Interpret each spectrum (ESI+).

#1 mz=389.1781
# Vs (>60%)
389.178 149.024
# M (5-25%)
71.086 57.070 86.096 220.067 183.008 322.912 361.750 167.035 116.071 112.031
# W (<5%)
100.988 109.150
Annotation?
Small ions: 116.071 C5H10NO2+, 86.096 C5H12N+, 71.086 C5H11+, 57.070 C4H9+. Retention 2.0 min.

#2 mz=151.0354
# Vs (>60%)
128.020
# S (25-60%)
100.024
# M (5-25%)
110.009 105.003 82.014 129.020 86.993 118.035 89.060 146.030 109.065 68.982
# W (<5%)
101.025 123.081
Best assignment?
Reads as magnesium adduct ion (MgC5H7N2O2+). (p = 0.79). Retention 2.0 min.

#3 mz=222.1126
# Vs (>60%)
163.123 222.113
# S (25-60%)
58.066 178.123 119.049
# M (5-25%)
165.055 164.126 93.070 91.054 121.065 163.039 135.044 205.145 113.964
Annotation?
Tentative composition C12H16NO3+. (p = 0.84). Retention 1.9 min.
Peaks:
  222.113 precursor
  178.123 C11H16NO+ (loss of CO2)
  165.055 C9H9O3+ (loss of C3H7N)
  163.039 C9H7O3+ (loss of C3H9N)
  135.044 C8H7O2+ (loss of C4H9NO)
  121.065 C8H9O+
  119.049 C8H7O+
  93.070 C7H9+
  91.054 C7H7+
  58.066 C3H8N+

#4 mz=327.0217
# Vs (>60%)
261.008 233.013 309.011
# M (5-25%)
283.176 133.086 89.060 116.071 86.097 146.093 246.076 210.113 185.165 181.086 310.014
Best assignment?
Tentatively Hirudonucleodisulfide b, CSc1c(C(O)CO)sc2nc3[nH]c(=O)[nH]c(=O)c3nc12 (C11H10N4O4S2, [M+H]+). (p = 0.58). Retention 2.0 min.
Ranked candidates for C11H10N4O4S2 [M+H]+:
  Hirudonucleodisulfide b, CSc1c(C(O)CO)sc2nc3[nH]c(=O)[nH]c(=O)c3nc12 (0.58)
  something else (0.42)
Peaks:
  309.011 C11H9N4O3S2+ (loss of H2O)
  233.013 C9H5N4O2S+ (loss of C2H6O2S)

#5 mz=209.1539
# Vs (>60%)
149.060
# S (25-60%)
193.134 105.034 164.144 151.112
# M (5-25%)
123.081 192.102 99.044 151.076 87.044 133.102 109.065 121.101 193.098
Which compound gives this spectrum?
Tentative composition C13H21O2+. Retention 2.0 min.

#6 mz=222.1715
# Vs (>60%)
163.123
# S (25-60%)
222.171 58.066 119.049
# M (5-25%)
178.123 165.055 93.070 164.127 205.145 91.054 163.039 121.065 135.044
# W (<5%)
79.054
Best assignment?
Tentative composition C11H20N5+. (p = 0.73). Retention 1.9 min.
Peaks:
  222.171 precursor
  205.145 C11H17N4+ (loss of NH3)
  163.123 C10H15N2+ (loss of CH5N3)
  93.070 C7H9+
  91.054 C7H7+
  79.054 C6H7+
  58.066 C3H8N+

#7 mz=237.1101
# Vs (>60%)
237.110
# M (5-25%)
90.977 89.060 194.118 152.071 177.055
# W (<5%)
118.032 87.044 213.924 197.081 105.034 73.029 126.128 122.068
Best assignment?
Composition C11H18NaO4+; not identified further. Another ion of the same compound would help confirm this. Retention 1.9 min.

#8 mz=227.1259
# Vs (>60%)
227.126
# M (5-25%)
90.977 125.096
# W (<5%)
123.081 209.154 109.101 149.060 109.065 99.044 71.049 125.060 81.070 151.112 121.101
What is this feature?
Tentative composition C10H20NaO4+. The call may need more than this one scan. (p = 0.68). Retention 2.0 min.
Peaks:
  227.126 precursor
  151.112 C10H15O+ (loss of H5NaO3)
  125.096 C8H13O+
  125.060 C7H9O2+
  123.081 C8H11O+
  121.101 C9H13+
  109.101 C8H13+
  109.065 C7H9O+
  99.044 C5H7O2+
  81.070 C6H9+
  71.049 C4H7O+

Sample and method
Sample origin: Homo sapiens
Acquired on: Q Exactive
Study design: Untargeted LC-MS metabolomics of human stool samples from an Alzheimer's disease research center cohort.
Material: stool
Title: U19 Stanford ADRC Samples
